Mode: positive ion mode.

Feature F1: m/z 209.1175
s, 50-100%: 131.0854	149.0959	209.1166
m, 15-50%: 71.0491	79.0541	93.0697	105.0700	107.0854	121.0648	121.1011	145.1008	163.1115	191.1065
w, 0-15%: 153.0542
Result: Fragments: 149.0959 C10H13O+, 131.0854 C10H11+. Tentatively 12-hydroxyjasmonic acid, O=C(O)CC1CCC(=O)C1CC=CCCO or a related isomer (C12H18O4, [M+H-H2O]+). Estimated probability 0.64. Observed at 4.0 min.
Ranked candidates for C12H18O4 [M+H-H2O]+: 12-hydroxyjasmonic acid, O=C(O)CC1CCC(=O)C1CC=CCCO, p=0.23; 4'-hydroxyjasmonic acid, CC(O)C=CCC1C(=O)CCC1CC(=O)O, p=0.06; none of these, p=0.71

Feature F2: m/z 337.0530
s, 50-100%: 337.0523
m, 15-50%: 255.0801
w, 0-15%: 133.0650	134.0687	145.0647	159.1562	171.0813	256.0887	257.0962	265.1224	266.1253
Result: Ion formula probably C19H13O4S+. This scan alone may not settle the call. Estimated probability 0.70. Observed at 4.0 min.
Ranked candidates for C19H12O4S [M+H]+: O=S1(=O)OC2(c3ccccc3Oc3ccccc32)c2ccccc21, p=0.14; none of these, p=0.86

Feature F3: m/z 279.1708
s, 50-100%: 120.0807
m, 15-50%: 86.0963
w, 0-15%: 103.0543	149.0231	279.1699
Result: Peaks explained: 149.0231 C8H5O3+, 120.0807 C8H10N+, 86.0963 C5H12N+. Tentatively H-Ile-Phe, CCC(C)C(N)C(=O)NC(Cc1ccccc1)C(=O)O or a related isomer (C15H22N2O3, [M+H]+). Likely class: Carboxylic acids and derivatives. Estimated probability 0.64. Observed at 4.0 min.
Ranked candidates for C15H22N2O3 [M+H]+: H-Leu-Phe-OH, CC(C)CC(N)C(=O)NC(Cc1ccccc1)C(=O)O, p=0.12; H-Phe-Leu-OH, CC(C)CC(NC(=O)C(N)Cc1ccccc1)C(=O)O, p=0.06; H-Ile-Phe, CCC(C)C(N)C(=O)NC(Cc1ccccc1)C(=O)O, p=0.05; Phenylalanylisoleucine, CCC(C)C(NC(=O)C(N)Cc1ccccc1)C(=O)O, p=0.03; none of these, p=0.74

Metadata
Source: Mus musculus
Instrument: Q Exactive
Sample metadata: material: cecum; extract: 70% methanol; genotype: Baat knockout
Data set: BAAT knockout mouse metabolome
